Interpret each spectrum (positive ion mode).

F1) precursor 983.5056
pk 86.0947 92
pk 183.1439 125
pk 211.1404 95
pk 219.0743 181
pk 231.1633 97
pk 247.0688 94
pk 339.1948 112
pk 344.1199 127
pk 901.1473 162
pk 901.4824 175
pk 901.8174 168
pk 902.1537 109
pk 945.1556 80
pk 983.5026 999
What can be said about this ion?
Small ions: 86.0947 C5H12N+. Elutes at 5.1 min.

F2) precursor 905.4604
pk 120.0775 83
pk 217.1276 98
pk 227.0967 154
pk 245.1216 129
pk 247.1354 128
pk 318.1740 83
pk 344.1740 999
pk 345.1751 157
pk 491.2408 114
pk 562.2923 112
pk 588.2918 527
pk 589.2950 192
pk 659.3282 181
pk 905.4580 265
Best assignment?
Tentatively CC(NC(=O)C(NC(=O)C(N)Cc1ccccc1)C(C)C)C(=O)N1CCCC1C(=O)NC(Cc1ccccc1)C(=O)N1CCCC1C(=O)NC(CCC(=O)O)C(=O)NC(C(=O)O)C(C)C or a related isomer (C46H64N8O11, [M+H]+). (p = 0.65). Elutes at 4.0 min.
Peak assignments: 905.4580: precursor | 318.1740: C12H24N5O5+ | 247.1354: C9H19N4O4+ | 217.1276: C8H17N4O3+
Structure candidates for C46H64N8O11 [M+H]+, most likely first: CC(NC(=O)C(NC(=O)C(N)Cc1ccccc1)C(C)C)C(=O)N1CCCC1C(=O)NC(Cc1ccccc1)C(=O)N1CCCC1C(=O)NC(CCC(=O)O)C(=O)NC(C(=O)O)C(C)C, p=65% | not listed, p=35%

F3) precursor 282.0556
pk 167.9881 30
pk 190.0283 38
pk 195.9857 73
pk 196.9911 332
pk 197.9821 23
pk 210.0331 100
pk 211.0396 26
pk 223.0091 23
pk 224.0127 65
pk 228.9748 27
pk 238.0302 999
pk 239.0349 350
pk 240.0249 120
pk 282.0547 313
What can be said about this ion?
Candidate ion formulas, none certain: C10H13NNaO7+ (79% of fragment height). Elutes at 5.3 min.

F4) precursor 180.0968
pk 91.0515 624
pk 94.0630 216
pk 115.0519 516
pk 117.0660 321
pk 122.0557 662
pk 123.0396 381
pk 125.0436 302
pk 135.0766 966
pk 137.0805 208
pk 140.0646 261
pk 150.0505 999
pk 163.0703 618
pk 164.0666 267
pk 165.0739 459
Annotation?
Neutral losses: NH3 to 163.0703, CH3NO to 135.0766. Elutes at 4.4 min.

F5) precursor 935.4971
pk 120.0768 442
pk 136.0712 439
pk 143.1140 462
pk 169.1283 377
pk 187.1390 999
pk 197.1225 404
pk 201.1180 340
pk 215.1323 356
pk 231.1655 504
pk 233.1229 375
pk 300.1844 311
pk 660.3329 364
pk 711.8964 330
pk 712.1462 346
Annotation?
No annotation. Elutes at 4.7 min.

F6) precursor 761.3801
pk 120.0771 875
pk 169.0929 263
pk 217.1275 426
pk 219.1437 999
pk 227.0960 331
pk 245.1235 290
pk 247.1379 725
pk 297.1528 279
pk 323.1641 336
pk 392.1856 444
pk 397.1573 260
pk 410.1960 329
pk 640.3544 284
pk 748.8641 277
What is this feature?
No annotation. Elutes at 3.9 min.

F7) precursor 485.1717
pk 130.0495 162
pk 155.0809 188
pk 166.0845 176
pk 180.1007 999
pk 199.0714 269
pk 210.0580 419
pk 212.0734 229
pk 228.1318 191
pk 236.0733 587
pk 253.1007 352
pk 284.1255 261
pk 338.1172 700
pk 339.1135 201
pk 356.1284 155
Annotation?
Neutral losses: C5H7NO3 to 356.1284, C6H10O4 to 339.1135. Candidate ion formulas, none certain: C21H29N2O11+ (100% of fragment height). Elutes at 3.4 min.

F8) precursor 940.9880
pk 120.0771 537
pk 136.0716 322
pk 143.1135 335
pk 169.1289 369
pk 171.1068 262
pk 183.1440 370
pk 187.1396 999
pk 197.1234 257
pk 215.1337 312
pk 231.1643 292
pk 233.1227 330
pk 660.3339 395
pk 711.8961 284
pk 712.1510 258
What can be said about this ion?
No annotation. Elutes at 4.8 min.

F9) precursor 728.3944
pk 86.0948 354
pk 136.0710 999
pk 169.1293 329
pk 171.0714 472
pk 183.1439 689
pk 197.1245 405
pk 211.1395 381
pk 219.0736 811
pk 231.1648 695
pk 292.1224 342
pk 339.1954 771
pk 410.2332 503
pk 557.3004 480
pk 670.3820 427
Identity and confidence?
Small ions: 86.0948 C5H12N+. Elutes at 5.1 min.

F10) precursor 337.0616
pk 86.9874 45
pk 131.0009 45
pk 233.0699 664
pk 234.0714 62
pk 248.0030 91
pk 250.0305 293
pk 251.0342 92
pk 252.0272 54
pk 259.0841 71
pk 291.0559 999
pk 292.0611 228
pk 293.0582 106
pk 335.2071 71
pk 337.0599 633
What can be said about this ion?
Neutral losses: CH2O2 to 291.0559. Candidate ion formulas, none certain: C15H14FN2O4S+ (95% of fragment height). Elutes at 5.5 min.

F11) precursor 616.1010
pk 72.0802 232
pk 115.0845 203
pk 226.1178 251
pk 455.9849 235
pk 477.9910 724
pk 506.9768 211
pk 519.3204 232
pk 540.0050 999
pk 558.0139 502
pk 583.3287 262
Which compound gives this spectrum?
Small ions: 115.0845 C5H11N2O+, 72.0802 C4H10N+. Elutes at 12.4 min.

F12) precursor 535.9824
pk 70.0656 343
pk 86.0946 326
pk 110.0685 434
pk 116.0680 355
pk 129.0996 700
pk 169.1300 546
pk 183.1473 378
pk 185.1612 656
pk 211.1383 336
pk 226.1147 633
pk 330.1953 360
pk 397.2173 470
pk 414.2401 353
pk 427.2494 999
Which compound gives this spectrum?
Small ions: 116.0680 C5H10NO2+, 86.0946 C5H12N+, 70.0656 C4H8N+. Elutes at 3.2 min.

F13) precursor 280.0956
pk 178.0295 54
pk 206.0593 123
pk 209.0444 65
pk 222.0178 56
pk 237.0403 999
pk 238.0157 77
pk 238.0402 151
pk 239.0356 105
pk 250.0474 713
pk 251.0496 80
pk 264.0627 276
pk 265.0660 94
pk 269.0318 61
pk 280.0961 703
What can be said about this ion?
Candidate ion formulas, none certain: C17H14NO3+ (61% of fragment height). Top candidate: [M+H]+ of C17H13NO3. If C17H14NO3+: fragment formulas: 264.0627 C16H10NO3+, 250.0474 C15H8NO3+, 206.0593 C14H8NO+. Elutes at 5.7 min.

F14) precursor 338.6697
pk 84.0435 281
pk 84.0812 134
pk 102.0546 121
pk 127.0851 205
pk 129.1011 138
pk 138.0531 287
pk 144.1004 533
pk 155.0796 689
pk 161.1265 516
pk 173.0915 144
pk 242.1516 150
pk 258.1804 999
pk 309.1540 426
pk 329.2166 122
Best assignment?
Small ions: 102.0546 C4H8NO2+, 84.0812 C5H10N+. Elutes at 0.6 min.

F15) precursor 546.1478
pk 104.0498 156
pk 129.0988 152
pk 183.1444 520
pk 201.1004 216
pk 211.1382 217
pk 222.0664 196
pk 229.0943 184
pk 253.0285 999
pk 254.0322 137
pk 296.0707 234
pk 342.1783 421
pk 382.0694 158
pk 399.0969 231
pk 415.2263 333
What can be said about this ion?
No confident match or formula. Elutes at 3.9 min.

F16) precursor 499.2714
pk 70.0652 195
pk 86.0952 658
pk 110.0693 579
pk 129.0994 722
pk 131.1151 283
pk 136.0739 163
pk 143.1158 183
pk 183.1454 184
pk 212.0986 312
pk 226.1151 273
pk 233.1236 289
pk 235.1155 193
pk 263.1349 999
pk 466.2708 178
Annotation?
Small ions: 86.0952 C5H12N+, 70.0652 C4H8N+. Elutes at 3.0 min.

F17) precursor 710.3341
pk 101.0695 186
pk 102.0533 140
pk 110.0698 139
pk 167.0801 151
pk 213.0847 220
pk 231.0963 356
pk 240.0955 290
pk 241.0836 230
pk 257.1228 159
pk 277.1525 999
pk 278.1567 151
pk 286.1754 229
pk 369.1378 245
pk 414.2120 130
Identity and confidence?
Small ions: 102.0533 C4H8NO2+, 101.0695 C4H9N2O+. Elutes at 3.5 min.

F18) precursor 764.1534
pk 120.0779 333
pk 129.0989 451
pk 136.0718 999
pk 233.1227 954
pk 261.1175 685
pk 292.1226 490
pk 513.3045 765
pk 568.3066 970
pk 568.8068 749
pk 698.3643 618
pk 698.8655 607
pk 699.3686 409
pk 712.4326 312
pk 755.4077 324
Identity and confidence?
No confident match or formula. Elutes at 3.8 min.

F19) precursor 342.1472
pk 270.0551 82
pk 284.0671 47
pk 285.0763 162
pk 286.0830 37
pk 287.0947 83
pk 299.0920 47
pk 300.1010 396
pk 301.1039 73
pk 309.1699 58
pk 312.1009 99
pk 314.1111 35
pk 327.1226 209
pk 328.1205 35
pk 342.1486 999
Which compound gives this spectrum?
Neutral losses: C3H6 to 300.1010. Candidate ion formulas, none certain: C23H20NO2+ (74% of fragment height). If C23H20NO2+: peaks explained: 314.1111 C21H16NO2+, 312.1009 C21H14NO2+, 300.1010 C20H14NO2+, 286.0830 C19H12NO2+, 284.0671 C19H10NO2+. Elutes at 7.5 min.

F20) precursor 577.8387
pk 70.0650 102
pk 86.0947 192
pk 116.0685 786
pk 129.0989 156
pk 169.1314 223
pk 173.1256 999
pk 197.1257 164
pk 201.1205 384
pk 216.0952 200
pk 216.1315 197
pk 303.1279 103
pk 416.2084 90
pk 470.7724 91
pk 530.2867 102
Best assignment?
Small ions: 116.0685 C5H10NO2+, 86.0947 C5H12N+, 70.0650 C4H8N+. Elutes at 3.4 min.

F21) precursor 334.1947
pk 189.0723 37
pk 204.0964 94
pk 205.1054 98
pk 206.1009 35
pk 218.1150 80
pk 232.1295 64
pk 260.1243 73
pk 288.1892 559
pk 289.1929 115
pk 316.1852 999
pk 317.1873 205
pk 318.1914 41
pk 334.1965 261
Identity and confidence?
Neutral losses: H2O to 316.1852, CH2O2 to 288.1892. Candidate ion formulas, none certain: C14H28N3O6+ (78% of fragment height). Top candidate: [M+H]+ of C14H27N3O6. If C14H28N3O6+: assigned ions: 316.1852 C14H26N3O5+, 288.1892 C13H26N3O4+, 260.1243 C10H18N3O5+, 232.1295 C9H18N3O4+, 218.1150 C13H16NO2+, 205.1054 C9H17O5+, 204.0964 C7H14N3O4+. Elutes at 5.6 min.

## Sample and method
Organism: Mus musculus
Instrument: impact
Study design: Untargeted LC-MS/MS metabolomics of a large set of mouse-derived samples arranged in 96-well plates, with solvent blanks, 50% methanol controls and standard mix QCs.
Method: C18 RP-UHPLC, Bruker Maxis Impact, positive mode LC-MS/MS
Tags: GNPS, Metabolomics, mus musculus
